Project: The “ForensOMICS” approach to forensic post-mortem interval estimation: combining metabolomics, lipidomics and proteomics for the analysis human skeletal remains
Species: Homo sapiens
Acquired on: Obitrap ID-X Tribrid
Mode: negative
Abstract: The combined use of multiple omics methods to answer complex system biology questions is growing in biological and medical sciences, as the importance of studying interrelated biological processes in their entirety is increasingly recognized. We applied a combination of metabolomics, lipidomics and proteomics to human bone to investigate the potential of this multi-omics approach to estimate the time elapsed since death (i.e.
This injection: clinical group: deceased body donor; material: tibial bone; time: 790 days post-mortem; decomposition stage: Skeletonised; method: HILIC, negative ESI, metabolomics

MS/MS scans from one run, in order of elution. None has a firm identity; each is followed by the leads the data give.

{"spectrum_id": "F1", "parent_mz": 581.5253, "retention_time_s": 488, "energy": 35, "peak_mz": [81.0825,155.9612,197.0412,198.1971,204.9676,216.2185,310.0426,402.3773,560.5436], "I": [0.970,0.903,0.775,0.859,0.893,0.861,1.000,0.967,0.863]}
Ion formula probably C35H69N2O4-. A better scan would help confirm this.

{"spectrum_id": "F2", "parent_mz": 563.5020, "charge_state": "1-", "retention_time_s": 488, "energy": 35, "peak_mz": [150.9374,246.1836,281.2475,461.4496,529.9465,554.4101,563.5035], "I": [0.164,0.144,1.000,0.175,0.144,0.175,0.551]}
Composition C36H67O4-; not identified further. Likely class: Fatty Acyls. A better scan would help confirm this.

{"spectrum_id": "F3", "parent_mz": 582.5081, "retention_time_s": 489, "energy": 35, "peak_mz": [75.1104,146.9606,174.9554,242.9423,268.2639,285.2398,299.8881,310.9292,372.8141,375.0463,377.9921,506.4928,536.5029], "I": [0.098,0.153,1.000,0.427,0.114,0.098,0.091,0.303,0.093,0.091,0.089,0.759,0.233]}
Composition C35H68NO5-; not identified further. Some main peaks are unassigned, so the spectrum may be mixed. The spectrum may be mixed.

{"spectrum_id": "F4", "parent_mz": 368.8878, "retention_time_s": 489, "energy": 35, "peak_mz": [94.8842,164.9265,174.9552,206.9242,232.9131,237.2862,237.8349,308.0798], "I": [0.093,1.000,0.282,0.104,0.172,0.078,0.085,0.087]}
Reads as inorganic or metal-containing ion. The spectrum may be mixed.

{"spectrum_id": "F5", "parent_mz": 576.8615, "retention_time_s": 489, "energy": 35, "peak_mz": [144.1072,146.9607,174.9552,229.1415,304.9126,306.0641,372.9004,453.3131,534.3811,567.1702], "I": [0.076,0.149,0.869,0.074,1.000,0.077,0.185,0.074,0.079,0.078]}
Reads as inorganic or metal-containing ion.

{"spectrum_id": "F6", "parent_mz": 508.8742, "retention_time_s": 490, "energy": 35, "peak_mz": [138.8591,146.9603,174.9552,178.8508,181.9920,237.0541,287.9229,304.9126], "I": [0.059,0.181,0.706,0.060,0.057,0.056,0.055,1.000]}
Reads as inorganic or metal-containing ion. The spectrum may be mixed.

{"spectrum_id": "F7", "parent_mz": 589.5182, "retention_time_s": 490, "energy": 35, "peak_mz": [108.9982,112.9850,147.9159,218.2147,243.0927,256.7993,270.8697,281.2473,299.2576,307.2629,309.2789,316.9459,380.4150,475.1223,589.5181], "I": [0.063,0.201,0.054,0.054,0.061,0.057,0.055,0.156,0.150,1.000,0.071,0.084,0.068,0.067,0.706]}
Ion C38H69O4-, likely [M-H]- of C38H70O4; structure open. Likely class: Fatty Acyls. A better scan would help confirm this. The spectrum may be mixed.
Chance of each structure for C38H70O4 [M-H]-: 0.14 10-[(Z)-octadec-9-enoyl]oxyicos-11-enoic acid, CCCCCCCCC=CCCCCCCCC(=O)OC(C=CCCCCCCCC)CCCCCCCCC(=O)O; 0.07 CCCCCCCCC=CCCCCCCCCCC(=O)OC(CC=CCCCCCCCC(=O)O)CCCCCC; 0.03 Polyoxyethylene dioleate, CCCCCCCCC=CCCCCCCCC(=O)OCCOC(=O)CCCCCCCC=CCCCCCCCC; 0.03 3-octadec-9-enoyloxyicos-11-enoic acid, CCCCCCCCC=CCCCCCCCC(=O)OC(CCCCCCCC=CCCCCCCCC)CC(=O)O; 0.73 none of these

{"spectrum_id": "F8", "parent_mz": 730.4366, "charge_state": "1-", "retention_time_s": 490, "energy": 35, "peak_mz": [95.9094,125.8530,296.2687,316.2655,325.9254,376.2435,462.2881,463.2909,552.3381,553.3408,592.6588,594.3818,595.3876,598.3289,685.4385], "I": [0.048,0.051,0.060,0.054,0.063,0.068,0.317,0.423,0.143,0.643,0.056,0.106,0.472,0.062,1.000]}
Candidate ion formulas, none certain: C37H64NO13- (score 0.21, explains 85%).

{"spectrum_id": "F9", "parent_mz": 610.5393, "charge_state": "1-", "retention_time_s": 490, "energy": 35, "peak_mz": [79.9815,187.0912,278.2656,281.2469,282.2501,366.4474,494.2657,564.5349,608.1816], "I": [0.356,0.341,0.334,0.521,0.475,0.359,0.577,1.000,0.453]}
Composition C37H72NO5-; not identified further. Some main peaks are unassigned, so the spectrum may be mixed.

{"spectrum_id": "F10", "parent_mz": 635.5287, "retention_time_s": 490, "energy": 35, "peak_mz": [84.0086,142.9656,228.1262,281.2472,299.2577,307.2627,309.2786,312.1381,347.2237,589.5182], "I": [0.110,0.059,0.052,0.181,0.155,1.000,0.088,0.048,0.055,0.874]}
Ion formula probably C39H71O6-. Another ion of the same compound would help confirm this.

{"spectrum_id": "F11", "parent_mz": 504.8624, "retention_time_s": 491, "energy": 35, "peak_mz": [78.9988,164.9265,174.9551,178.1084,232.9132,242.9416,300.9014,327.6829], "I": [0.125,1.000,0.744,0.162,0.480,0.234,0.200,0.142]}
Reads as inorganic or metal-containing ion.

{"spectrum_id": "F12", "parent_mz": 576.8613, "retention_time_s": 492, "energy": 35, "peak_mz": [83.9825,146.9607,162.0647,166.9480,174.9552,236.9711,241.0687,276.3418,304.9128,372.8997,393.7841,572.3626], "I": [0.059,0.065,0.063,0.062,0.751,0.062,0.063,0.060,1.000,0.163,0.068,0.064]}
Reads as inorganic or metal-containing ion.

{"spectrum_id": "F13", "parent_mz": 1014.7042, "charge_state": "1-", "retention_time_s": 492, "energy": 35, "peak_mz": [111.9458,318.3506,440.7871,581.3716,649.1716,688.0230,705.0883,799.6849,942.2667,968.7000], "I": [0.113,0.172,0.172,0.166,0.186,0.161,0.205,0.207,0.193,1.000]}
Ion formula probably C59H101NO10P-. A better scan would help confirm this.

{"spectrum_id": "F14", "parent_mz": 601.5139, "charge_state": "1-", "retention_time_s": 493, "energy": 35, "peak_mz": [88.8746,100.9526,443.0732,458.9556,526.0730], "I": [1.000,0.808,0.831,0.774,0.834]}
Reads as inorganic or metal-containing ion.

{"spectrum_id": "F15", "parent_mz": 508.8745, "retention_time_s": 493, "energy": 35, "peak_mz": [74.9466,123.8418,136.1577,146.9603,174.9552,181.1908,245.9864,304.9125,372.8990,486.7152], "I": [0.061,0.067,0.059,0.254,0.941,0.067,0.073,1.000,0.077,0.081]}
Reads as inorganic or metal-containing ion. The spectrum may be mixed.
